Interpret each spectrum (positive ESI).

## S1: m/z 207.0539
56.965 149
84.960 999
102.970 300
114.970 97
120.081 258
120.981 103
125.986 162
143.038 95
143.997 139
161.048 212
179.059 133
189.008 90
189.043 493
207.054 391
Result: Probably not a sample metabolite as such: calcium adduct ion, CaC6H15O5+. RT = 27 s

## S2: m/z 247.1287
72.081 999 C4H10N+ valine immonium
84.044 432 C4H6NO+
118.086 801 C5H12NO2+
130.050 204 C5H8NO3+
156.102 58 C8H14NO2+ (C2H5NO3 lost)
184.097 281 C9H14NO3+ (CH5NO2 lost)
230.102 165 C10H16NO5+ (NH3 lost)
247.129 136 precursor
Result: [M+H]+ of C10H18N2O5, probably gamma-glutamylvaline, CC(C)C(NC(=O)CCC(N)C(=O)O)C(=O)O. Likely class: Carboxylic acids and derivatives. RT = 28 s.
Chance of each structure for C10H18N2O5 [M+H]+: gamma-glutamylvaline, CC(C)C(NC(=O)CCC(N)C(=O)O)C(=O)O (71%) | 2-amino-5-[[(1S)-1-carboxybutyl]amino]-5-oxopentanoic acid, CCCC(NC(=O)CCC(N)C(=O)O)C(=O)O (4%) | other (25%)

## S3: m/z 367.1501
130.065 137 C9H8N+
144.081 419 C10H10N+
156.080 373 C11H10N+
160.076 124 C10H10NO+
170.060 239 C11H8NO+
184.075 277 C12H10NO+
188.070 413 C11H10NO2+
202.086 416 C12H12NO2+
229.097 454 C13H13N2O2+
230.081 999 C13H12NO3+
247.108 493 C13H15N2O3+
254.080 118
332.112 249 C17H18NO6+ (H2O + NH3 lost)
367.150 254 precursor
Result: Likely 1-beta-D-Glucopyranosyl-L-tryptophan, NC(Cc1cn(C2OC(CO)C(O)C(O)C2O)c2ccccc12)C(=O)O or a close isomer (C17H22N2O7, [M+H]+). RT = 28 s.
Chance of each structure for C17H22N2O7 [M+H]+: Tryptophan 2-C-mannoside, NC(Cc1c(C2OC(CO)C(O)C(O)C2O)[nH]c2ccccc12)C(=O)O (30%) | O=C(O)C1Cc2c([nH]c3ccccc23)C(C(O)C(O)C(O)C(O)CO)N1 (12%) | 1-beta-D-Glucopyranosyl-L-tryptophan, NC(Cc1cn(C2OC(CO)C(O)C(O)C2O)c2ccccc12)C(=O)O (10%) | other (48%)

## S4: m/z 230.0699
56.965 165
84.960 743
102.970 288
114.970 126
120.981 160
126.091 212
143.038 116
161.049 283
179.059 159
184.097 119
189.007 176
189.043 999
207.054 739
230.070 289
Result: Probably not a sample metabolite as such: calcium adduct ion, CaC8H16NO4+. RT = 28 s

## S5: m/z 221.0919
130.065 168 C9H8N+ (C2H5NO3 lost)
146.060 63 C9H8NO+ (C2H5NO2 lost)
158.060 522 C10H8NO+ (CH5NO2 lost)
175.086 166 C10H11N2O+ (CH2O2 lost)
176.071 808 C10H10NO2+ (CH3NO lost)
197.952 76
204.065 999 C11H10NO3+ (NH3 lost)
221.092 149 precursor
Result: Tentatively Oxindolylalanine, NC(CC1C(=O)Nc2ccccc21)C(=O)O (C11H12N2O3, [M+H]+). RT = 28 s.
Chance of each structure for C11H12N2O3 [M+H]+: Oxindolylalanine, NC(CC1C(=O)Nc2ccccc21)C(=O)O (59%) | 2-amino-3-(5-hydroxy-1H-indol-4-yl)propanoic acid, NC(Cc1c(O)ccc2[nH]ccc12)C(=O)O (4%) | 3-(4-oxo-2,3-dihydro-1H-quinazolin-2-yl)propanoic acid, O=C(O)CCC1NC(=O)c2ccccc2N1 (3%) | other (34%)

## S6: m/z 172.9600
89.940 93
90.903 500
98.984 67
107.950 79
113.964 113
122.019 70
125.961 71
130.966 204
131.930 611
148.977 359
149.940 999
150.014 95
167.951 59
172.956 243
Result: Reads as inorganic or metal-containing ion. RT = 30 s

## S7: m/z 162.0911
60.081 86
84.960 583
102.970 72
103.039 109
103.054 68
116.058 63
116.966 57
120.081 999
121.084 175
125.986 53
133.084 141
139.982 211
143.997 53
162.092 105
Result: Best ion formula, uncertain: C10H12NO+. RT = 30 s

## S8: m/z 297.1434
84.081 71 C5H10N+
86.096 24 C5H12N+
120.081 173 C8H10N+
126.055 67 C6H8NO2+
130.086 31 C6H12NO2+
166.072 29
192.102 539 C11H14NO2+
194.117 88 C11H16NO2+
210.112 95 C11H16NO3+ (C3H5NO2 lost)
255.133 115 C12H19N2O4+ (C2H2O lost)
255.982 154
297.144 999 precursor
Result: Likely formula C14H20N2O5 ([M+H]+, ion C14H21N2O5+). Likely class: Carboxylic acids and derivatives. RT = 30 s.
Chance of each structure for C14H20N2O5 [M+H]+: CC(=O)NC(CCCCn1cc(O)c(=O)cc1C)C(=O)O (in silico) (10%) | CC(=O)NC(CCCCn1ccc(=O)c(O)c1C)C(=O)O (in silico) (5%) | CC(=O)NC(CCCCNCC(=O)c1ccco1)C(=O)O (in silico) (3%) | other (82%)

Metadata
Organism: Mus musculus
Mass spectrometer: Q Exactive
This injection: method: C18 reverse phase, positive mode, Q Exactive; strain: C57BL/6N; extract: methanol-water (4:1); material: serum; treatment: control (no sleep deprivation); health: healthy
Data set: ONR Primary - plasma
